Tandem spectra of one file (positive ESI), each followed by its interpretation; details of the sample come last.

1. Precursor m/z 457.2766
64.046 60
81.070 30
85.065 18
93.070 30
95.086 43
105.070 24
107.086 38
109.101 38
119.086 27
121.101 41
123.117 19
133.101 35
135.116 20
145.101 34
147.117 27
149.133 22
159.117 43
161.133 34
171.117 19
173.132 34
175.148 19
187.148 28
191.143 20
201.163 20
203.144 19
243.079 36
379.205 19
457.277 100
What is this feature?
Small ions: 173.132 C13H17+, 171.117 C13H15+, 119.086 C9H11+, 109.101 C8H13+, 107.086 C8H11+, 105.070 C8H9+, 95.086 C7H11+, 93.070 C7H9+, 85.065 C5H9O+, 81.070 C6H9+. Retention 4.4 min.

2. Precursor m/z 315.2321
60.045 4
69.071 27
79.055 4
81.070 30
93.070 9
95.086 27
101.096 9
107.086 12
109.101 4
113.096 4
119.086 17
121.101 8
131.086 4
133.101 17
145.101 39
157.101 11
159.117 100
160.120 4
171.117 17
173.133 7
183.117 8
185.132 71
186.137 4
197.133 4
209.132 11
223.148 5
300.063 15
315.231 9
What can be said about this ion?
Small ions: 173.133 C13H17+, 171.117 C13H15+, 157.101 C12H13+, 119.086 C9H11+, 107.086 C8H11+, 101.096 C6H13O+, 95.086 C7H11+, 93.070 C7H9+, 81.070 C6H9+, 69.071 C5H9+. Retention 4.4 min.

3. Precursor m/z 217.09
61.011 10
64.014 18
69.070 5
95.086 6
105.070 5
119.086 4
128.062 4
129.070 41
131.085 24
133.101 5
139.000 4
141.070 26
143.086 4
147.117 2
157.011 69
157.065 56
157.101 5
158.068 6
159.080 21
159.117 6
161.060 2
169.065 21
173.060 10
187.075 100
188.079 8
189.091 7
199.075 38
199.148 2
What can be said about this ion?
Small ions: 141.070 C11H9+, 95.086 C7H11+. Retention 4.5 min.

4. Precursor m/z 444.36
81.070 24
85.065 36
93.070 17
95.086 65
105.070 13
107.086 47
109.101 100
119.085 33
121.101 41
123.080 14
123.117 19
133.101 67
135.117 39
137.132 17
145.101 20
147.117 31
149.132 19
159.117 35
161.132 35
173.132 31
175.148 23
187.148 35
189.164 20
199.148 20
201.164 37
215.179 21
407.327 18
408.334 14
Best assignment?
Small ions: 137.132 C10H17+, 123.080 C8H11O+, 119.085 C9H11+, 109.101 C8H13+, 107.086 C8H11+, 105.070 C8H9+, 95.086 C7H11+, 93.070 C7H9+, 85.065 C5H9O+, 81.070 C6H9+. Retention 4.5 min.

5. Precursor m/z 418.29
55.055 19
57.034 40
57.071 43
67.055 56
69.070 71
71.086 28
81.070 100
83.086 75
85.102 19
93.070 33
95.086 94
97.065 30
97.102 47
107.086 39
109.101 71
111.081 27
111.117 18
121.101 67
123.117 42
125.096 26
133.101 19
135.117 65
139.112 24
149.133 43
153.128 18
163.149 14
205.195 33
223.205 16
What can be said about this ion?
Small ions: 163.149 C12H19+, 153.128 C10H17O+, 139.112 C9H15O+, 125.096 C8H13O+, 111.117 C8H15+, 111.081 C7H11O+, 109.101 C8H13+, 107.086 C8H11+, 97.102 C7H13+, 97.065 C6H9O+, 95.086 C7H11+, 93.070 C7H9+, 85.102 C6H13+, 83.086 C6H11+, 81.070 C6H9+, 71.086 C5H11+, 69.070 C5H9+, 67.055 C5H7+, 57.071 C4H9+, 55.055 C4H7+. Retention 4.5 min.

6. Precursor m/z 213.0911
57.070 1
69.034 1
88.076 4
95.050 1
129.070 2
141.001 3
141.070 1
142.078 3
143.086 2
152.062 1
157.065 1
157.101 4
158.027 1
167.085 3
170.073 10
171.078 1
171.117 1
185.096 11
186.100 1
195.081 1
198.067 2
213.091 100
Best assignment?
Small ions: 157.101 C12H13+, 143.086 C11H11+, 141.070 C11H9+, 129.070 C10H9+, 95.050 C6H7O+, 88.076 C4H10NO+, 69.034 C4H5O+, 57.070 C4H9+. Retention 4.5 min.

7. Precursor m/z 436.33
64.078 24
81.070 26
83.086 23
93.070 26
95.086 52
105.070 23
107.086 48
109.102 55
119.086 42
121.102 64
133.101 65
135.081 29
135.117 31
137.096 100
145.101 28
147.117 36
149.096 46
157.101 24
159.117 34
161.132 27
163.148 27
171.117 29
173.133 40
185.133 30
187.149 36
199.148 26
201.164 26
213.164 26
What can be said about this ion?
Small ions: 173.133 C13H17+, 171.117 C13H15+, 163.148 C12H19+, 157.101 C12H13+, 149.096 C10H13O+, 137.096 C9H13O+, 135.081 C9H11O+, 119.086 C9H11+, 109.102 C8H13+, 107.086 C8H11+, 105.070 C8H9+, 95.086 C7H11+, 93.070 C7H9+, 83.086 C6H11+, 81.070 C6H9+. Retention 4.6 min.

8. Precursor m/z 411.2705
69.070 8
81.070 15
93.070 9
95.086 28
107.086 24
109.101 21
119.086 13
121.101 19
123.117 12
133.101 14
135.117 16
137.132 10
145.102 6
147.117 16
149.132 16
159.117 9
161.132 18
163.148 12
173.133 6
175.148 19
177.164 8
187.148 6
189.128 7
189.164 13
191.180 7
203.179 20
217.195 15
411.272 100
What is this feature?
Small ions: 173.133 C13H17+, 163.148 C12H19+, 119.086 C9H11+, 109.101 C8H13+, 107.086 C8H11+, 95.086 C7H11+, 93.070 C7H9+, 81.070 C6H9+, 69.070 C5H9+. Retention 4.6 min.

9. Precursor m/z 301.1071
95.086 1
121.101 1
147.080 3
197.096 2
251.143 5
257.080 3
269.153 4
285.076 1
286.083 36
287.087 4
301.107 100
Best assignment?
No annotation. Retention 4.6 min.

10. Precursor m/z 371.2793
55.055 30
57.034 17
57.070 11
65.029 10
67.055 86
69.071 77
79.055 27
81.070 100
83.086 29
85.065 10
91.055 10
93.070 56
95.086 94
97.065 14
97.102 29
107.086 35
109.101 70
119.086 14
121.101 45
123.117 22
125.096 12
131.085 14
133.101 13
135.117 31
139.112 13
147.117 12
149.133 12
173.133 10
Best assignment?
Small ions: 139.112 C9H15O+, 131.085 C10H11+, 125.096 C8H13O+, 119.086 C9H11+, 109.101 C8H13+, 107.086 C8H11+, 97.102 C7H13+, 97.065 C6H9O+, 95.086 C7H11+, 93.070 C7H9+, 91.055 C7H7+, 85.065 C5H9O+, 83.086 C6H11+, 81.070 C6H9+, 79.055 C6H7+, 69.071 C5H9+, 67.055 C5H7+, 57.070 C4H9+, 57.034 C3H5O+, 55.055 C4H7+. Retention 4.6 min.

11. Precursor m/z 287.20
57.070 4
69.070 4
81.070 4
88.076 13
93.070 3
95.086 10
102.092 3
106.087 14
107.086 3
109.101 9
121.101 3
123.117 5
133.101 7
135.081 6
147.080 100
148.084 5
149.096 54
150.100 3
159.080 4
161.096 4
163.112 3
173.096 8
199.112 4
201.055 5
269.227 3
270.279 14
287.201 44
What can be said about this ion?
Small ions: 149.096 C10H13O+, 135.081 C9H11O+, 109.101 C8H13+, 95.086 C7H11+. Retention 4.7 min.

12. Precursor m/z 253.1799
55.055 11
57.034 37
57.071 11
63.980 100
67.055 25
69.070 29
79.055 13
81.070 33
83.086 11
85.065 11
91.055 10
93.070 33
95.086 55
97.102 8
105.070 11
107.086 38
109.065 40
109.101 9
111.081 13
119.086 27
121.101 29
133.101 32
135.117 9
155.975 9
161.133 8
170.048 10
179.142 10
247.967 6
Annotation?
Small ions: 119.086 C9H11+, 111.081 C7H11O+, 109.101 C8H13+, 109.065 C7H9O+, 107.086 C8H11+, 105.070 C8H9+, 97.102 C7H13+, 95.086 C7H11+, 93.070 C7H9+, 91.055 C7H7+, 85.065 C5H9O+, 83.086 C6H11+, 81.070 C6H9+, 79.055 C6H7+, 69.070 C5H9+, 67.055 C5H7+, 57.034 C3H5O+. Retention 4.7 min.

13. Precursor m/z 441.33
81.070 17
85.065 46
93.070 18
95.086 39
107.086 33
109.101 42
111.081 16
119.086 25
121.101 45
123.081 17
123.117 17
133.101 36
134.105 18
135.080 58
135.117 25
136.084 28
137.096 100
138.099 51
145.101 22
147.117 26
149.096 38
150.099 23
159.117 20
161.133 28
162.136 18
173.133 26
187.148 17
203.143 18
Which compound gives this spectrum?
Small ions: 173.133 C13H17+, 149.096 C10H13O+, 137.096 C9H13O+, 135.080 C9H11O+, 123.081 C8H11O+, 119.086 C9H11+, 111.081 C7H11O+, 109.101 C8H13+, 107.086 C8H11+, 95.086 C7H11+, 93.070 C7H9+, 85.065 C5H9O+, 81.070 C6H9+. Retention 4.7 min.

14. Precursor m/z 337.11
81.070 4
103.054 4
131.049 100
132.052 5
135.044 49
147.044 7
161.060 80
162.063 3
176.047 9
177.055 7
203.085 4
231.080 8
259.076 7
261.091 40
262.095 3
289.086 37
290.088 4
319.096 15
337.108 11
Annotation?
Unknown. Retention 4.7 min.

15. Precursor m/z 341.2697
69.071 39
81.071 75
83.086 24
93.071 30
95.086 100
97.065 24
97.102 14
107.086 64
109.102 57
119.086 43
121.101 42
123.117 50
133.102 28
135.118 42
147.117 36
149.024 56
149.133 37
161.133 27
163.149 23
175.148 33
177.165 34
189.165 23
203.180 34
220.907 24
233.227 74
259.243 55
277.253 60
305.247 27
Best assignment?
Small ions: 163.149 C12H19+, 119.086 C9H11+, 107.086 C8H11+, 97.102 C7H13+, 97.065 C6H9O+, 95.086 C7H11+, 83.086 C6H11+. Retention 4.8 min.

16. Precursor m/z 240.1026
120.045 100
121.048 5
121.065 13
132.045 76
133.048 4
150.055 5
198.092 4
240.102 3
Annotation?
Small ions: 121.065 C8H9O+. Retention 4.8 min.

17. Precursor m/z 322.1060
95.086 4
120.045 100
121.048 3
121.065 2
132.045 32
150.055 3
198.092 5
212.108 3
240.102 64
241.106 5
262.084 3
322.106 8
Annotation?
No annotation. Retention 4.8 min.

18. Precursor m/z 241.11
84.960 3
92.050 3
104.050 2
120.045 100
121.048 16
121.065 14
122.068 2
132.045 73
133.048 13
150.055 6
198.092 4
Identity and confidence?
Small ions: 121.065 C8H9O+. Retention 4.8 min.

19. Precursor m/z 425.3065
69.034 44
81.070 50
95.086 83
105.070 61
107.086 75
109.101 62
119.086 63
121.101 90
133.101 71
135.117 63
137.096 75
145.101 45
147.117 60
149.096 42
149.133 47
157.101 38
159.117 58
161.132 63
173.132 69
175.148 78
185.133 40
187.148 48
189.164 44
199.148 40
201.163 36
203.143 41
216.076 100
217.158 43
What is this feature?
Small ions: 173.132 C13H17+, 157.101 C12H13+, 149.096 C10H13O+, 137.096 C9H13O+, 119.086 C9H11+, 109.101 C8H13+, 107.086 C8H11+, 105.070 C8H9+, 95.086 C7H11+, 81.070 C6H9+, 69.034 C4H5O+. Retention 4.8 min.

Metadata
Organism or sample type: Euphorbiaceae
Mass spectrometer: Q-Exactive Plus
Preparation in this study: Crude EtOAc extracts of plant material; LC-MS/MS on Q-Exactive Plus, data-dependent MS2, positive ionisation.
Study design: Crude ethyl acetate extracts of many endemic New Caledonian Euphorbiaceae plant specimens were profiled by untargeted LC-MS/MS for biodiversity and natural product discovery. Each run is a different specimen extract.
Extract: ethyl acetate
Method: Q-Exactive Plus, ddMS2, positive mode
Setting: New Caledonia
Material: plant crude extract
Study: New Caledonian Euphorbiaceae part2
Accession: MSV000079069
